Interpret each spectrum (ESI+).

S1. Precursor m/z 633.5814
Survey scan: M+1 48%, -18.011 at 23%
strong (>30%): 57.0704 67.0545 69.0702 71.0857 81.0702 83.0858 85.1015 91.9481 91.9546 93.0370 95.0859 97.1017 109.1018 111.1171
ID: Tentative composition C41H77O4+. Observed at 1305 s. Collision energy 27.5.
Assigned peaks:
111.1171 C8H15+
109.1018 C8H13+
97.1017 C7H13+
95.0859 C7H11+
85.1015 C6H13+
83.0858 C6H11+
81.0702 C6H9+
71.0857 C5H11+
69.0702 C5H9+
67.0545 C5H7+
57.0704 C4H9+

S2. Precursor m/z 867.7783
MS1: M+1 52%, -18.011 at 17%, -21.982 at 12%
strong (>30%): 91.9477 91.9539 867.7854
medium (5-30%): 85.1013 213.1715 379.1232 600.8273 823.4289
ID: Tentative composition C55H104NaO5+. This ion alone may not settle the call. Some main peaks are unassigned, so the spectrum may be mixed. Observed at 1308 s. Collision energy 27.5.

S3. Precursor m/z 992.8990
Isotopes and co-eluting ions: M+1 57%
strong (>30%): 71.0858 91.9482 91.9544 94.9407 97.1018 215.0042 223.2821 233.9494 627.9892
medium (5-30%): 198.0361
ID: Tentative composition C65H118NO5+. This ion alone may not settle the call. Some main peaks are unassigned, so the spectrum may be mixed. Observed at 1311 s. Collision energy 27.5.

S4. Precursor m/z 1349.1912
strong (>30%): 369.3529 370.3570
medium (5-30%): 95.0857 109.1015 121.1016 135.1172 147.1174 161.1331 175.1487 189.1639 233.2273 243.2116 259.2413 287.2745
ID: Fragments with one fitting formula: 161.1331 C12H17+, 147.1174 C11H15+, 135.1172 C10H15+, 121.1016 C9H13+, 109.1015 C8H13+, 95.0857 C7H11+. The spectrum may be mixed. Observed at 1308 s. Collision energy 27.5.

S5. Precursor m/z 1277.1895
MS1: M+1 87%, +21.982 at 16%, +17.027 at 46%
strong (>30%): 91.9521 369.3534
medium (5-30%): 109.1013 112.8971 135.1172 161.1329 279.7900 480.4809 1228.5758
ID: Fragments with one fitting formula: 161.1329 C12H17+, 135.1172 C10H15+, 109.1013 C8H13+. Observed at 1308 s. Collision energy 27.5.

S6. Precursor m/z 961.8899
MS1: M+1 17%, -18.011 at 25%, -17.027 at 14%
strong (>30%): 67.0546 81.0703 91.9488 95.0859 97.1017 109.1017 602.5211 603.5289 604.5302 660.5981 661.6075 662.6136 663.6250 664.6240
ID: Tentative composition C60H117N2O6+. This ion alone may not settle the call. (p = 0.70). Observed at 1308 s. Collision energy 27.5.
Assigned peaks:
664.6240 C42H82NO4+
662.6136 C42H80NO4+
661.6075 C38H81N2O6+
660.5981 C42H78NO4+
604.5302 C38H70NO4+
603.5289 C34H71N2O6+
109.1017 C8H13+
97.1017 C7H13+
95.0859 C7H11+
81.0703 C6H9+
67.0546 C5H7+

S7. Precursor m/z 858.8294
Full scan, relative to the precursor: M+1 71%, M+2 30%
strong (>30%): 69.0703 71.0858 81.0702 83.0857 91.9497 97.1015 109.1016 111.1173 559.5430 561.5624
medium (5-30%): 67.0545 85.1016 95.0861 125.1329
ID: Tentative composition C56H108NO4+. This ion alone may not settle the call. (p = 0.70). Observed at 1311 s. Collision energy 27.5.
Assigned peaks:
561.5624 C38H73O2+
559.5430 C38H71O2+
125.1329 C9H17+
111.1173 C8H15+
109.1016 C8H13+
97.1015 C7H13+
95.0861 C7H11+
85.1016 C6H13+
83.0857 C6H11+
81.0702 C6H9+
71.0858 C5H11+
69.0703 C5H9+
67.0545 C5H7+

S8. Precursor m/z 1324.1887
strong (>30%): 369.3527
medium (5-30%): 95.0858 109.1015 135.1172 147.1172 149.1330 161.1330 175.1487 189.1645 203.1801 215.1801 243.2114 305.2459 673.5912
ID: Likely the lipid CE 18:1 (C45H78O2, [2M+Na]+). This ion alone may not settle the call. (p = 0.75) The spectrum may be mixed. Observed at 1308 s. Collision energy 27.5.
Assigned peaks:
305.2459 C18H34NaO2+
243.2114 C18H27+
215.1801 C16H23+
203.1801 C15H23+
189.1645 C14H21+
175.1487 C13H19+
161.1330 C12H17+
149.1330 C11H17+
147.1172 C11H15+
135.1172 C10H15+
109.1015 C8H13+
95.0858 C7H11+

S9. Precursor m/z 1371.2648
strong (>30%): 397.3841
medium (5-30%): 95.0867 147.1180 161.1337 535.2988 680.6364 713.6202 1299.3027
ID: [2M+NH4]+ of C47H80O2; probably SE 29:1/18:2, CCCCCC=CCC=CCCCCCCCC(=O)OC1CCC2(C)C(=CCC3C2CCC2(C)C(C(C)CCC(CC)C(C)C)CCC32)C1 or a near isomer. Class: Steroids and steroid derivatives. This ion alone may not settle the call. (p = 0.88). Observed at 1308 s. Collision energy 27.5.
Assigned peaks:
397.3841 C29H49+
161.1337 C12H17+
147.1180 C11H15+
95.0867 C7H11+

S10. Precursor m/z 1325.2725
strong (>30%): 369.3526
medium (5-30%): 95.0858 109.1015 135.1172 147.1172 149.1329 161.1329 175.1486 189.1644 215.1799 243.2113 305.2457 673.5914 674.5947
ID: Fragments with one fitting formula: 161.1329 C12H17+, 149.1329 C11H17+, 147.1172 C11H15+, 135.1172 C10H15+, 109.1015 C8H13+, 95.0858 C7H11+. Observed at 1311 s. Collision energy 27.5.

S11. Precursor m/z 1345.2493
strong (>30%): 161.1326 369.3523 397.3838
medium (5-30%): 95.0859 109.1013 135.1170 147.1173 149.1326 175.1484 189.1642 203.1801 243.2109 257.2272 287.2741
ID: Fragments with one fitting formula: 161.1326 C12H17+, 149.1326 C11H17+, 147.1173 C11H15+, 135.1170 C10H15+, 109.1013 C8H13+, 95.0859 C7H11+. Observed at 1310 s. Collision energy 27.5.

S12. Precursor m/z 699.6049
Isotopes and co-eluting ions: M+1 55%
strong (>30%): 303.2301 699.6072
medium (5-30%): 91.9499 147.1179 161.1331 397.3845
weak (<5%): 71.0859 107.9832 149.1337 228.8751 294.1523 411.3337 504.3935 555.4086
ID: [M+Na]+ of C47H80O2; probably SE 29:1/18:2, CCCCCC=CCC=CCCCCCCCC(=O)OC1CCC2(C)C(=CCC3C2CCC2(C)C(C(C)CCC(CC)C(C)C)CCC32)C1 or a near isomer. Class: Steroids and steroid derivatives. (p = 0.76). Observed at 1307 s. Collision energy 27.5.
Candidates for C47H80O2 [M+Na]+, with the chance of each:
SE 29:1/18:2, CCCCCC=CCC=CCCCCCCCC(=O)OC1CCC2(C)C(=CCC3C2CCC2(C)C(C(C)CCC(CC)C(C)C)CCC32)C1: 76%
not listed: 24%
Assigned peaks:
699.6072 C47H80NaO2+ (precursor)
303.2301 C18H32NaO2+
161.1331 C12H17+
147.1179 C11H15+
71.0859 C5H11+

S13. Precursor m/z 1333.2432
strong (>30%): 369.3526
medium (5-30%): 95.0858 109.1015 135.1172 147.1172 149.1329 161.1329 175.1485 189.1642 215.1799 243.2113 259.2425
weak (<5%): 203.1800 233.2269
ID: Fragments with one fitting formula: 161.1329 C12H17+, 149.1329 C11H17+, 147.1172 C11H15+, 135.1172 C10H15+, 109.1015 C8H13+, 95.0858 C7H11+. The spectrum may be mixed. Observed at 1308 s. Collision energy 27.5.

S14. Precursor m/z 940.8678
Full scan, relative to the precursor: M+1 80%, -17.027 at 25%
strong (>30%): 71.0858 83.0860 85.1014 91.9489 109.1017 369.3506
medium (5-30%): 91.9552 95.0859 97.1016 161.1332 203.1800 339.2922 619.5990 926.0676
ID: Tentative composition C61H114NO5+. This ion alone may not settle the call. (p = 0.61). Observed at 1311 s. Collision energy 27.5.
Assigned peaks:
369.3506 C27H45+
339.2922 C21H39O3+
203.1800 C15H23+
161.1332 C12H17+
109.1017 C8H13+
97.1016 C7H13+
95.0859 C7H11+
85.1014 C6H13+
83.0860 C6H11+
71.0858 C5H11+

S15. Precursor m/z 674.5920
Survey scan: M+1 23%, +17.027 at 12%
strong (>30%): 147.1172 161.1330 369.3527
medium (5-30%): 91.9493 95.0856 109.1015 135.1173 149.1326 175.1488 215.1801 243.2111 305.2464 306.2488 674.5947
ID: Likely the lipid CE 18:1 (C45H78O2, [M+Na]+). What was isolated is the M+1 isotope of that ion. (p = 0.76). Observed at 1313 s. Collision energy 27.5.

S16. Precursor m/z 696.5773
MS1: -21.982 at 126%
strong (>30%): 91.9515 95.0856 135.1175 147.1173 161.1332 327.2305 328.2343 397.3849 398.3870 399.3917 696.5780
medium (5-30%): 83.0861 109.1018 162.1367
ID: [M+Na]+ of C47H76O2; probably SE 29:2/18:3, CCC=CCC=CCC=CCCCCCCCC(=O)OC1CCC2(C)C(=CCC3C2CCC2(C)C(C(C)C=CC(CC)C(C)C)CCC32)C1 or a near isomer. What was isolated is the M+1 isotope of that ion. (p = 0.74). Observed at 1305 s. Collision energy 27.5.

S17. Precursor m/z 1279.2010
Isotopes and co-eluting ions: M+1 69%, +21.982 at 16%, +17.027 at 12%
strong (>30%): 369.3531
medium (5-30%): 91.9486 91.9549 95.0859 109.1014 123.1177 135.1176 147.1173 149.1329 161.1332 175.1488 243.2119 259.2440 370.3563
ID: Fragments with one fitting formula: 161.1332 C12H17+, 149.1329 C11H17+, 147.1173 C11H15+, 135.1176 C10H15+, 123.1177 C9H15+, 109.1014 C8H13+, 95.0859 C7H11+. Observed at 1308 s. Collision energy 27.5.

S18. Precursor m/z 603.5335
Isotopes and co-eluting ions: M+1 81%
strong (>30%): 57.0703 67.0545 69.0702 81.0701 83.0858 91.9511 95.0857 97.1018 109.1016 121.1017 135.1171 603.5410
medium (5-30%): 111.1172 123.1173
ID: Ion C39H71O4+, likely [M+H-H2O]+ of C39H72O5; structure open. (p = 0.80). Observed at 1311 s. Collision energy 27.5.
Assigned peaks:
603.5410 C39H71O4+ (precursor)
135.1171 C10H15+
123.1173 C9H15+
121.1017 C9H13+
111.1172 C8H15+
109.1016 C8H13+
97.1018 C7H13+
95.0857 C7H11+
83.0858 C6H11+
81.0701 C6H9+
69.0702 C5H9+
67.0545 C5H7+
57.0703 C4H9+

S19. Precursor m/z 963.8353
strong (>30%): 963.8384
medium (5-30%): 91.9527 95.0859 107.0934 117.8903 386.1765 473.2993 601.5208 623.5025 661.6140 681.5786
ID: Composition C61H112NaO6+; not identified further. This scan alone may not settle the call. Observed at 1310 s. Collision energy 27.5.

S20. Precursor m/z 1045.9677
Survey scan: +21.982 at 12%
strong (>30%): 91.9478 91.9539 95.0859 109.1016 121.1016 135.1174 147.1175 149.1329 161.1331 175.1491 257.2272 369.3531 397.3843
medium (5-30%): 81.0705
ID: Fragments with one fitting formula: 161.1331 C12H17+, 149.1329 C11H17+, 147.1175 C11H15+, 135.1174 C10H15+, 121.1016 C9H13+, 109.1016 C8H13+, 95.0859 C7H11+, 81.0705 C6H9+. Observed at 1305 s. Collision energy 27.5.

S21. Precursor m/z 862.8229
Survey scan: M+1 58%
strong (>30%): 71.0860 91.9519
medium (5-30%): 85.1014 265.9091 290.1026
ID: Composition C55H108NO5+; not identified further. This scan alone may not settle the call. Some main peaks are unassigned, so the spectrum may be mixed. Observed at 1310 s. Collision energy 27.5.

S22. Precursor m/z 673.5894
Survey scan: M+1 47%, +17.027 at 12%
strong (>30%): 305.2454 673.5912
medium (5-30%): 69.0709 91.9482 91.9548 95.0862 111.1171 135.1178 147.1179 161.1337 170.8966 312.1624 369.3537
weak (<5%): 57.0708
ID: Ion C45H78NaO2+, likely [M+Na]+ of C45H78O2; structure open. Class: Steroids and steroid derivatives. (p = 0.77). Observed at 1313 s. Collision energy 27.5.
Assigned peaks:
673.5912 C45H78NaO2+ (precursor)
369.3537 C27H45+
305.2454 C18H34NaO2+
161.1337 C12H17+
147.1179 C11H15+
135.1178 C10H15+
111.1171 C8H15+
95.0862 C7H11+
69.0709 C5H9+
57.0708 C4H9+

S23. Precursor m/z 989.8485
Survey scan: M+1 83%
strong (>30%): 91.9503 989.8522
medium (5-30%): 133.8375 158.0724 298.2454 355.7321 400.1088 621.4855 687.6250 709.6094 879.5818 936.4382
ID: Composition C63H114NaO6+; not identified further. This scan alone may not settle the call. Observed at 1311 s. Collision energy 27.5.

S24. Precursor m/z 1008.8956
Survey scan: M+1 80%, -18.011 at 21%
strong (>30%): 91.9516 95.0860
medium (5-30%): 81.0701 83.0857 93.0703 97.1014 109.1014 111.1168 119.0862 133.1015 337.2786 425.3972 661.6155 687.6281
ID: Composition C65H118NO6+; not identified further. Class: Glycerolipids. This scan alone may not settle the call. (p = 0.95). Observed at 1305 s. Collision energy 27.5.
Assigned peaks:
687.6281 C45H83O4+
661.6155 C43H81O4+
425.3972 C27H53O3+
337.2786 C24H35N+•
133.1015 C10H13+
119.0862 C9H11+
111.1168 C8H15+
109.1014 C8H13+
97.1014 C7H13+
95.0860 C7H11+
93.0703 C7H9+
83.0857 C6H11+
81.0701 C6H9+

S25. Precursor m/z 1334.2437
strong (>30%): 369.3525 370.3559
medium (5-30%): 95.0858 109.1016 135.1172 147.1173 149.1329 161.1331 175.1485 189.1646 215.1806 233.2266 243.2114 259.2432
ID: Fragments with one fitting formula: 161.1331 C12H17+, 149.1329 C11H17+, 147.1173 C11H15+, 135.1172 C10H15+, 109.1016 C8H13+, 95.0858 C7H11+. The spectrum may be mixed. Observed at 1314 s. Collision energy 27.5.

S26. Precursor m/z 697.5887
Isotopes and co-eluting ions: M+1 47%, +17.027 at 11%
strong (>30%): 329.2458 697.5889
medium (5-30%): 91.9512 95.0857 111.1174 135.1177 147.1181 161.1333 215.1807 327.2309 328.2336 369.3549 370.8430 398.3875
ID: Tentatively the lipid CE 20:3 (C47H78O2, [M+Na]+). (p = 0.52). Observed at 1305 s. Collision energy 27.5.
Assigned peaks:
697.5889 C47H78NaO2+ (precursor)
369.3549 C27H45+
329.2458 C20H34NaO2+
215.1807 C16H23+
161.1333 C12H17+
147.1181 C11H15+
135.1177 C10H15+
111.1174 C8H15+
95.0857 C7H11+

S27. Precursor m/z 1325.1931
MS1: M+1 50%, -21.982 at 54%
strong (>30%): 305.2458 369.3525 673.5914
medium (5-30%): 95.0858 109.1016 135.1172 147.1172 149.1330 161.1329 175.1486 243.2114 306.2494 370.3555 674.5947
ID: Tentative composition C90H156NaO4+. What was isolated is the M+1 isotope of that ion. (p = 0.73). Observed at 1313 s. Collision energy 27.5.

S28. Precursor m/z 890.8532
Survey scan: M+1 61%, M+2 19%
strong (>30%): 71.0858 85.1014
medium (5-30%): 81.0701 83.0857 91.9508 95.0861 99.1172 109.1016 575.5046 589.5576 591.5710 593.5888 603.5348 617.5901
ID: Ion C57H112NO5+, likely [M+NH4]+ of C57H108O5; structure open. Class: Glycerolipids. (p = 0.82). Observed at 1314 s. Collision energy 27.5.
Assigned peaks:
617.5901 C41H77O3+
593.5888 C39H77O3+
591.5710 C39H75O3+
589.5576 C39H73O3+
109.1016 C8H13+
99.1172 C7H15+
95.0861 C7H11+
85.1014 C6H13+
83.0857 C6H11+
81.0701 C6H9+
71.0858 C5H11+

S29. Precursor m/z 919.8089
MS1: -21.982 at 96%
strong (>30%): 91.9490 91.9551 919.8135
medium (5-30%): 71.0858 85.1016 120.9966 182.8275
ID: Composition C59H108NaO5+; not identified further. This ion alone may not settle the call. Some main peaks are unassigned, so the spectrum may be mixed. Observed at 1311 s. Collision energy 27.5.

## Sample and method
Sample origin: Mus musculus
Instrument: Thermo Q Exactive Orbitrap
Study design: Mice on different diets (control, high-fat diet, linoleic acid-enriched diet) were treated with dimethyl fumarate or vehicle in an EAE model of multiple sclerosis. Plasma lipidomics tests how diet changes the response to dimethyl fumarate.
Treatment: dimethyl fumarate
Material: blood plasma
Medium: high-fat diet
Sample: diet: HFD; chromatography: Reversed phase; Thermo Acclaim C30 (150 x 2.1mm,3um)
Project: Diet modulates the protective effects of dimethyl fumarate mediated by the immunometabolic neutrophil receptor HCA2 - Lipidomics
